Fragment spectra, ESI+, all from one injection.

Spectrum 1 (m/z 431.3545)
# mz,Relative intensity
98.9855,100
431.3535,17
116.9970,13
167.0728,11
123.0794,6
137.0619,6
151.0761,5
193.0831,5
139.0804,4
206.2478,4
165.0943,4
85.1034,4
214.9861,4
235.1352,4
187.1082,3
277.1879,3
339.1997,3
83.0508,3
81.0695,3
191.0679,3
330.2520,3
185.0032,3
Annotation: Ion formula probably C28H47O3+. A better scan would help confirm this. Much of the strong signal is not assigned to this ion. RT = 485 s

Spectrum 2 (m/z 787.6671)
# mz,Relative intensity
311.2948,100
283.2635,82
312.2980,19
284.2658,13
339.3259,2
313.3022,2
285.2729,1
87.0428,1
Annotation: Tentatively CCCCCCCCCCCCCCCCCC(=O)OCCOCCOCCOCCOCCOCCOC(=O)CCCCCCCCCCCCCCC or a related isomer (C46H90O9, [M+H]+). RT = 488 s.
Peaks:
283.2635 C18H35O2+
311.2948 C20H39O2+
Possible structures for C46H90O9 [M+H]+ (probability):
CCCCCCCCCCCCCCCCCC(=O)OCCOCCOCCOCCOCCOCCOC(=O)CCCCCCCCCCCCCCC (65%)
other (35%)

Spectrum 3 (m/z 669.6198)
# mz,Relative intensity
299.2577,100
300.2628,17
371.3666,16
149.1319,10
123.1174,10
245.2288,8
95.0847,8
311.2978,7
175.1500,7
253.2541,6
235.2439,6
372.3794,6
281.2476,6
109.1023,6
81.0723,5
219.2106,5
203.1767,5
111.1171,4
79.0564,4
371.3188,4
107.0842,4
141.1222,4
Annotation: Candidate ion formulas, none certain: C45H81O3+ (score 0.66, explains 53%). Top candidate: [M+H]+ of C45H80O3. If C45H81O3+: main product ions: 371.3666 C27H47+, 299.2577 C18H35O3+, 281.2476 C18H33O2+, 253.2541 C17H33O+, 219.2106 C16H27+, 149.1319 C11H17+, 123.1174 C9H15+, 111.1171 C8H15+, 95.0847 C7H11+. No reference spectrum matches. RT = 486 s

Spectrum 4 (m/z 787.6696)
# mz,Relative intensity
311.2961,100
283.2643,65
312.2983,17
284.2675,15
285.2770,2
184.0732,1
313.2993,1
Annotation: Tentatively CCCCCCCCCCCCCCCCCC(=O)OCCOCCOCCOCCOCCOCCOC(=O)CCCCCCCCCCCCCCC or a related isomer (C46H90O9, [M+H]+). RT = 486 s.
Peaks:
283.2643 C18H35O2+
311.2961 C20H39O2+
Possible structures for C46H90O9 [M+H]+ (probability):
CCCCCCCCCCCCCCCCCC(=O)OCCOCCOCCOCCOCCOCCOC(=O)CCCCCCCCCCCCCCC (65%)
other (35%)

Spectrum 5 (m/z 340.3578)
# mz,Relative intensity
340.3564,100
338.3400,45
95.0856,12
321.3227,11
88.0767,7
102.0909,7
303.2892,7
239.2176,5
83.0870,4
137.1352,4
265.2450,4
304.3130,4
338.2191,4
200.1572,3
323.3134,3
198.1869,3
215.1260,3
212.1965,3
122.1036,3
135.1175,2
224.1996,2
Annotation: Ion formula probably C22H46NO+. RT = 487 s

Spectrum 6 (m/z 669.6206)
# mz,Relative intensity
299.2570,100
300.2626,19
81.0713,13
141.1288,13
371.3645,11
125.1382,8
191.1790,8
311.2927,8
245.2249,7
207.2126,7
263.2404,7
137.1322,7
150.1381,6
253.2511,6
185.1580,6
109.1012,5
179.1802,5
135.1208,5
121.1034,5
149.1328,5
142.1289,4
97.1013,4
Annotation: Candidate ion formulas, none certain: C45H81O3+ (score 0.44, explains 54%). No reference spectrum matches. RT = 484 s

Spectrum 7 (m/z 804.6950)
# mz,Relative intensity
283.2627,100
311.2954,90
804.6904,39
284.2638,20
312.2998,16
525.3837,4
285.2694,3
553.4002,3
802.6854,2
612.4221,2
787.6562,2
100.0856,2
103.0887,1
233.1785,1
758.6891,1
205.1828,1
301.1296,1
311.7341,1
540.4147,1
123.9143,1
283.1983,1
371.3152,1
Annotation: [M+NH4]+ of C46H90O9; probably CCCCCCCCCCCCCCCCCC(=O)OCCOCCOCCOCCOCCOCCOC(=O)CCCCCCCCCCCCCCC or a near isomer. RT = 488 s.
Peaks:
283.2627 C18H35O2+
311.2954 C20H39O2+
804.6904 C46H94NO9+ (precursor)
Possible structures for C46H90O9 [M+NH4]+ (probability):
CCCCCCCCCCCCCCCCCC(=O)OCCOCCOCCOCCOCCOCCOC(=O)CCCCCCCCCCCCCCC (73%)
other (27%)

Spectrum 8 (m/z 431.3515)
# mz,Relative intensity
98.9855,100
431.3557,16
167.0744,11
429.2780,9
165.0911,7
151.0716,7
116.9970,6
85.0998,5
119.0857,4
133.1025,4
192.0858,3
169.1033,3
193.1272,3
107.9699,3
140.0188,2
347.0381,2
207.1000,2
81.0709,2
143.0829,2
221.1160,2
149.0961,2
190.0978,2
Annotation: Ion formula probably C28H47O3+. A better scan would help confirm this. Much of the strong signal is not assigned to this ion. RT = 485 s

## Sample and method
Acquired on: maXis
Method: RP C18 LC-MS/MS positive, maXis qTOF
Run type: blank
Data set: AMG 500 antibiotics 09222016
Tags: Fecal, American Gut, antibiotic
